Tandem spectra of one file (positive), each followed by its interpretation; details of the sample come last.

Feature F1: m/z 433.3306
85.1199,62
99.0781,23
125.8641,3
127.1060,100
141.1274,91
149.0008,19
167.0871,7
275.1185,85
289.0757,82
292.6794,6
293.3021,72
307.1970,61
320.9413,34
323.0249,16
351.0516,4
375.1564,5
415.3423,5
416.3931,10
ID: Best ion formula, uncertain: C27H45O4+. Much of the strong signal is not assigned to this ion. Elutes at 13.6 min.

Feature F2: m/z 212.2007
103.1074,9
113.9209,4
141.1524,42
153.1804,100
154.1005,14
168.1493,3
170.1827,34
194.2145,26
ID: Best ion formula, uncertain: C13H26NO+. Much of the strong signal is not assigned to this ion. Elutes at 11.8 min.

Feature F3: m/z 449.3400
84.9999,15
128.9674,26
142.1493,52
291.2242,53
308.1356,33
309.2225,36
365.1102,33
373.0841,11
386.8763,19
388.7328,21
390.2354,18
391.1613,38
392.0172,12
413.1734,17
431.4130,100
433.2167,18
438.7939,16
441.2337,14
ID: Best ion formula, uncertain: C26H45N2O4+. A better scan would help confirm this. Much of the strong signal is not assigned to this ion. Elutes at 12.5 min.

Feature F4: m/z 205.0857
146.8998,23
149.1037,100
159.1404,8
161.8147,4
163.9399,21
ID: Best ion formula, uncertain: C12H13O3+. A better scan would help confirm this. Much of the strong signal is not assigned to this ion. Elutes at 12.9 min.

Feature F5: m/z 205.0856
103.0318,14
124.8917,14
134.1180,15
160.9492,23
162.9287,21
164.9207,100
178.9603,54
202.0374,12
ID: Likely inorganic or metal-containing ion. A better scan would help confirm this. Elutes at 11.4 min.

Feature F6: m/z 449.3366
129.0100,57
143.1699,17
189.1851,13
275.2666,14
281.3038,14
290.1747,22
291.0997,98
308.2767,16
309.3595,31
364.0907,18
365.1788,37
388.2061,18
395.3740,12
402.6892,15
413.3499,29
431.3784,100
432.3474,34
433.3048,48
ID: Best ion formula, uncertain: C26H45N2O4+. A better scan would help confirm this. Much of the strong signal is not assigned to this ion. Elutes at 11.9 min.

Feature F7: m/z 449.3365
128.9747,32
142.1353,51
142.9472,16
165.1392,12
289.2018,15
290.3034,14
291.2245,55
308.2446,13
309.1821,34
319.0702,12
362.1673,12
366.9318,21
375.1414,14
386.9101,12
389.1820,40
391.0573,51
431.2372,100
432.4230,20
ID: Best ion formula, uncertain: C26H45N2O4+. A better scan would help confirm this. Much of the strong signal is not assigned to this ion. Elutes at 11.6 min.

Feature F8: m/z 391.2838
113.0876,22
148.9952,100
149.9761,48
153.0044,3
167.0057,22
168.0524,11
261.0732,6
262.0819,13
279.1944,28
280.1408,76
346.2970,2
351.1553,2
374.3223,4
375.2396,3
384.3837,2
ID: Best ion formula, uncertain: C24H39O4+. A better scan would help confirm this. Much of the strong signal is not assigned to this ion. Elutes at 13.7 min.

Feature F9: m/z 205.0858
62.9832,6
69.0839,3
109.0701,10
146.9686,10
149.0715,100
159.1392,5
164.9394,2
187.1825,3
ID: Composition C12H13O3+; not identified further. A better scan would help confirm this. Much of the strong signal is not assigned to this ion. Elutes at 13.6 min.

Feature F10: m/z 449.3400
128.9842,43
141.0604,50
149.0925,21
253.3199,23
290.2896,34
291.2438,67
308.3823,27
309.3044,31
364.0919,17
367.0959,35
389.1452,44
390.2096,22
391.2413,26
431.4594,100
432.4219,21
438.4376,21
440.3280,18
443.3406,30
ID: Best ion formula, uncertain: C26H45N2O4+. A better scan would help confirm this. Much of the strong signal is not assigned to this ion. Elutes at 13.2 min.

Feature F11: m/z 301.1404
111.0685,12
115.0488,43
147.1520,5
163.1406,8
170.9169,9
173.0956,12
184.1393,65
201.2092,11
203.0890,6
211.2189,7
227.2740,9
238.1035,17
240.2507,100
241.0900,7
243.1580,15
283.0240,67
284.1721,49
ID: Composition C16H22NaO4+; not identified further. A better scan would help confirm this. Much of the strong signal is not assigned to this ion. Elutes at 12.0 min.

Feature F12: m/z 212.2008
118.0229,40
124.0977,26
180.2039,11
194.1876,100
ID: Best ion formula, uncertain: C13H26NO+. Elutes at 12.6 min.

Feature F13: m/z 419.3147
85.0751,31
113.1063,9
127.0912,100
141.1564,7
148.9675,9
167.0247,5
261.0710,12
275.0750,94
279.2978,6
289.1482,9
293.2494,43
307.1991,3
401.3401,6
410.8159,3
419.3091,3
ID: Composition C26H43O4+; not identified further. A better scan would help confirm this. Much of the strong signal is not assigned to this ion. Elutes at 12.7 min.

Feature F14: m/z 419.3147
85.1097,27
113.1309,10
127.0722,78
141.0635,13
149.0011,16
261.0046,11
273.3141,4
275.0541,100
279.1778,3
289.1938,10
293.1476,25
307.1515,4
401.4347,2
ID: Best ion formula, uncertain: C26H43O4+. A better scan would help confirm this. Much of the strong signal is not assigned to this ion. Elutes at 13.3 min.

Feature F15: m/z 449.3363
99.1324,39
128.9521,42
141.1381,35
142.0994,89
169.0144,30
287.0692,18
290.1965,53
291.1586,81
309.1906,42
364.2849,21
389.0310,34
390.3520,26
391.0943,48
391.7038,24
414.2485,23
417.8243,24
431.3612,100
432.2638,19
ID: Best ion formula, uncertain: C26H45N2O4+. A better scan would help confirm this. Much of the strong signal is not assigned to this ion. Elutes at 12.1 min.

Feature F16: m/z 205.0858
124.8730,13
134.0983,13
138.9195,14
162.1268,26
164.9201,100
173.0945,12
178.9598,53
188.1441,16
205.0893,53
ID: Composition C12H13O3+; not identified further. A better scan would help confirm this. Elutes at 11.2 min.

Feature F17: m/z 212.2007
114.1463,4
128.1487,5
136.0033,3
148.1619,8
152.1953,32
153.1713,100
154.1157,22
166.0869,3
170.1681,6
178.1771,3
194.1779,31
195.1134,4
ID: Best ion formula, uncertain: C13H26NO+. Much of the strong signal is not assigned to this ion. Elutes at 10.8 min.

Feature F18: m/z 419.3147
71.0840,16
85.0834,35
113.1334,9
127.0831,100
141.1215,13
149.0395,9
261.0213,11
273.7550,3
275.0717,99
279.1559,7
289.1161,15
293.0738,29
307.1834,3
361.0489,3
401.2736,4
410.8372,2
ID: Best ion formula, uncertain: C26H43O4+. A better scan would help confirm this. Much of the strong signal is not assigned to this ion. Elutes at 12.9 min.

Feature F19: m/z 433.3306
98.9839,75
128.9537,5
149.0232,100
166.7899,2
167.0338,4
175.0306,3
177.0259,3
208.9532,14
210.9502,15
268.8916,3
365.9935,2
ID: Best ion formula, uncertain: C27H45O4+. Much of the strong signal is not assigned to this ion. Elutes at 13.6 min.

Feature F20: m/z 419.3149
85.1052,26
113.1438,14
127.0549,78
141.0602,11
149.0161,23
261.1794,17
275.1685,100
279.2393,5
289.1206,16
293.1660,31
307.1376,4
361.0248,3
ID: Best ion formula, uncertain: C26H43O4+. Much of the strong signal is not assigned to this ion. Elutes at 13.6 min.

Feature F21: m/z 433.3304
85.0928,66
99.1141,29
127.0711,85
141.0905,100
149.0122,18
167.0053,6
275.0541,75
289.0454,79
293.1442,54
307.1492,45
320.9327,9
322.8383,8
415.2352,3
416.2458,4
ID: Best ion formula, uncertain: C27H45O4+. A better scan would help confirm this. Much of the strong signal is not assigned to this ion. Elutes at 13.8 min.

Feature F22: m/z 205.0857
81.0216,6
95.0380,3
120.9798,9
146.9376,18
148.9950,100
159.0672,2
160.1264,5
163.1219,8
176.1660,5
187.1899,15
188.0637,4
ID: Composition C12H13O3+; not identified further. A better scan would help confirm this. Much of the strong signal is not assigned to this ion. Elutes at 11.7 min.

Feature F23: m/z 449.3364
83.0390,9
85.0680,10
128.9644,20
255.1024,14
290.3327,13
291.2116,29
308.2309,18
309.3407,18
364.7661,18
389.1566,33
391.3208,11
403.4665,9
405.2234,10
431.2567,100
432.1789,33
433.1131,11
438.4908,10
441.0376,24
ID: Best ion formula, uncertain: C26H45N2O4+. A better scan would help confirm this. Much of the strong signal is not assigned to this ion. Elutes at 11.4 min.

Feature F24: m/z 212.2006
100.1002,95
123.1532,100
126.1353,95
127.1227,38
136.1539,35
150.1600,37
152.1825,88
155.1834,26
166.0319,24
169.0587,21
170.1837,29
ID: Best ion formula, uncertain: C13H26NO+. Much of the strong signal is not assigned to this ion. Elutes at 11.3 min.

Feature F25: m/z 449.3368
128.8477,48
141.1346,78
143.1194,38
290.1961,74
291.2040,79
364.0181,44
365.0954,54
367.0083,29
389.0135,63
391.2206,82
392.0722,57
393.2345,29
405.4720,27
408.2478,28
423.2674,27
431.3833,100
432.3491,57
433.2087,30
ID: Best ion formula, uncertain: C26H45N2O4+. A better scan would help confirm this. Much of the strong signal is not assigned to this ion. Elutes at 11.2 min.

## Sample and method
Instrument: LTQ Velos ETD
This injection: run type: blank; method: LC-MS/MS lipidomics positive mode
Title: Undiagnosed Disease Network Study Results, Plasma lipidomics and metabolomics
